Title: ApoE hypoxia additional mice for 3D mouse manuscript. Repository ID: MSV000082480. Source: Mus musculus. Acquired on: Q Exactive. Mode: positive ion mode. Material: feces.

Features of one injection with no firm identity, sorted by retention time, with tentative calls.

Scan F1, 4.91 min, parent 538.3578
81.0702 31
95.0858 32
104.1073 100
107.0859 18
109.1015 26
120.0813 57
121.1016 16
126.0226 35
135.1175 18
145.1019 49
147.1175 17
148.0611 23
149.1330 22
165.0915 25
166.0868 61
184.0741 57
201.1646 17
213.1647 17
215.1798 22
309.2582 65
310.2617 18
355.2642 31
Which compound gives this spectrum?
Tentative formulas, best first: C30H52NO5S+ (score 0.75, explains 96%). The first would be C30H51NO5S as [M+H]+. Under C30H52NO5S+: main product ions: 355.2642 C24H35O2+, 309.2582 C23H33+, 215.1798 C16H23+, 213.1647 C16H21+, 201.1646 C15H21+, 166.0868 C9H12NO2+, 165.0915 C10H13O2+, 149.1330 C11H17+, 148.0611 C5H10NO4+, 147.1175 C11H15+, 145.1019 C11H13+, 135.1175 C10H15+, 126.0226 C2H8NO3S+, 121.1016 C9H13+, 120.0813 C8H10N+, 109.1015 C8H13+, 107.0859 C8H11+, 104.1073 C5H14NO+, 95.0858 C7H11+, 81.0702 C6H9+.

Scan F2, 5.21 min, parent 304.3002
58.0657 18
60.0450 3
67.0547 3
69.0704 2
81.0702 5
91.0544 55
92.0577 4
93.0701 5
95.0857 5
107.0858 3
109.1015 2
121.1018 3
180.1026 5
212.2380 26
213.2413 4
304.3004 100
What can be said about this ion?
Likely Benzododecinium, CCCCCCCCCCCC[N+](C)(C)Cc1ccccc1 or a close isomer (C21H38N, [M]+).
Candidates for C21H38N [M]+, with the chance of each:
  Benzododecinium, CCCCCCCCCCCC[N+](C)(C)Cc1ccccc1 0.90
  none of these 0.10
Annotated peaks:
  304.3004 = precursor
  212.2380 = C14H30N+ (loss of C7H8)
  121.1018 = C9H13+ (loss of C12H25N)
  109.1015 = C8H13+ (loss of C13H25N)
  107.0858 = C8H11+ (loss of C13H27N)
  95.0857 = C7H11+
  93.0701 = C7H9+
  91.0544 = C7H7+
  81.0702 = C6H9+
  69.0704 = C5H9+
  67.0547 = C5H7+
  58.0657 = C3H8N+

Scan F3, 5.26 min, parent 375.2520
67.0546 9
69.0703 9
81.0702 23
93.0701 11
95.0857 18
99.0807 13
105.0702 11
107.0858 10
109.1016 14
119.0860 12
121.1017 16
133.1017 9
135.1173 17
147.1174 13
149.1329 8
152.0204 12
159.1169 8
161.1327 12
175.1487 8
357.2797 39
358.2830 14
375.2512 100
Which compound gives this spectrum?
Ion formula probably C21H36NaO4+.
Annotated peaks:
  375.2512 = precursor
  175.1487 = C13H19+
  161.1327 = C12H17+
  159.1169 = C12H15+
  149.1329 = C11H17+
  147.1174 = C11H15+
  135.1173 = C10H15+
  133.1017 = C10H13+
  121.1017 = C9H13+
  119.0860 = C9H11+
  109.1016 = C8H13+
  107.0858 = C8H11+
  105.0702 = C8H9+
  99.0807 = C6H11O+
  95.0857 = C7H11+
  93.0701 = C7H9+
  81.0702 = C6H9+
  69.0703 = C5H9+
  67.0546 = C5H7+

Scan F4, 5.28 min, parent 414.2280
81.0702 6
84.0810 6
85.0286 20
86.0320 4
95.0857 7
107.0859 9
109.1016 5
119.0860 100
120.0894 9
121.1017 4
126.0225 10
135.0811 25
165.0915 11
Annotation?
C24H32NO5+; most likely C24H28O5 as [M+NH4]+. No structure assigned. A better scan would help confirm this.
Annotated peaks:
  165.0915 = C10H13O2+
  135.0811 = C9H11O+
  121.1017 = C9H13+
  119.0860 = C9H11+
  109.1016 = C8H13+
  107.0859 = C8H11+
  95.0857 = C7H11+
  85.0286 = C4H5O2+
  81.0702 = C6H9+

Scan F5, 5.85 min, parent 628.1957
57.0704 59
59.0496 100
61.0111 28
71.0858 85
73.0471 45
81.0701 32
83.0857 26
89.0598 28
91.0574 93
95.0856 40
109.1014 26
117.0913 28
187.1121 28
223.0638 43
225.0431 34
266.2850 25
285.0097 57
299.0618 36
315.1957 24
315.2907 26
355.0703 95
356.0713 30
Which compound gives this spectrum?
Likely siloxane background ion. A better scan would help confirm this.

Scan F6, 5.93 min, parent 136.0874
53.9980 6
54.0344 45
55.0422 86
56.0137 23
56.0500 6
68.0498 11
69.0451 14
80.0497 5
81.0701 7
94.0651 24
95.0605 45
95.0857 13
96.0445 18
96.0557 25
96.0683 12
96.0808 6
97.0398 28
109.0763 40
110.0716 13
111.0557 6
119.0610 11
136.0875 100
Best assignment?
Ion formula probably C7H10N3+.
Annotated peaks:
  136.0875 = precursor
  119.0610 = C7H7N2+ (loss of NH3)
  110.0716 = C5H8N3+ (loss of C2H2)
  109.0763 = C6H9N2+ (loss of HCN)
  96.0808 = C6H10N+ (loss of CN2)
  96.0557 = C4H6N3+ (loss of C3H4)
  95.0605 = C5H7N2+ (loss of C2H3N)
  94.0651 = C6H8N+ (loss of CH2N2)
  81.0701 = C6H9+ (loss of CHN3)
  80.0497 = C5H6N+ (loss of C2H4N2)
  69.0451 = C3H5N2+ (loss of C4H5N)
  68.0498 = C4H6N+ (loss of C3H4N2)
  56.0500 = C3H6N+ (loss of C4H4N2)
  54.0344 = C3H4N+ (loss of C4H6N2)

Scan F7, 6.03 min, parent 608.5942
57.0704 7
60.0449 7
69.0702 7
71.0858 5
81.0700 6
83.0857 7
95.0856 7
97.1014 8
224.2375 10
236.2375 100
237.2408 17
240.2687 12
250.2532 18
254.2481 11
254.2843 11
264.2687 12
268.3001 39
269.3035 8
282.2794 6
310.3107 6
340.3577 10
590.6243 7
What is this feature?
C39H78NO3+; most likely C39H77NO3 as [M+H]+. No structure assigned.
Annotated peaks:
  340.3577 = C22H46NO+
  310.3107 = C20H40NO+
  282.2794 = C18H36NO+
  268.3001 = C18H38N+
  264.2687 = C18H34N+
  254.2843 = C17H36N+
  254.2481 = C16H32NO+
  250.2532 = C17H32N+
  240.2687 = C16H34N+
  236.2375 = C16H30N+
  224.2375 = C15H30N+
  97.1014 = C7H13+
  95.0856 = C7H11+
  83.0857 = C6H11+
  81.0700 = C6H9+
  71.0858 = C5H11+
  69.0702 = C5H9+
  60.0449 = C2H6NO+
  57.0704 = C4H9+

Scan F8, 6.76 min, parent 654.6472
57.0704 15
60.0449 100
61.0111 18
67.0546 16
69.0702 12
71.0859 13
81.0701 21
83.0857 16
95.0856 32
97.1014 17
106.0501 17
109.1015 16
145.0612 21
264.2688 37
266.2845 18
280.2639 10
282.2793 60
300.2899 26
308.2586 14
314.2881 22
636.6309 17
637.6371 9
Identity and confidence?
Low-mass fragments fit 145.0612 C5H9N2O3+, 109.1015 C8H13+, 106.0501 C3H8NO3+, 97.1014 C7H13+, 95.0856 C7H11+, 83.0857 C6H11+, 81.0701 C6H9+, 71.0859 C5H11+, 69.0702 C5H9+, 67.0546 C5H7+, 60.0449 C2H6NO+, 57.0704 C4H9+.

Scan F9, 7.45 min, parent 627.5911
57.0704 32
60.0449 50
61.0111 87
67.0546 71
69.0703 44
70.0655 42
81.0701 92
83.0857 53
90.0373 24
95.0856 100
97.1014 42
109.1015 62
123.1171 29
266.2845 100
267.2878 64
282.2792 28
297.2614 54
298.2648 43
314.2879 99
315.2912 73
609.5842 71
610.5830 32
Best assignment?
Low-mass fragments fit 123.1171 C9H15+, 109.1015 C8H13+, 97.1014 C7H13+, 95.0856 C7H11+, 83.0857 C6H11+, 81.0701 C6H9+, 70.0655 C4H8N+, 69.0703 C5H9+, 67.0546 C5H7+, 60.0449 C2H6NO+, 57.0704 C4H9+.
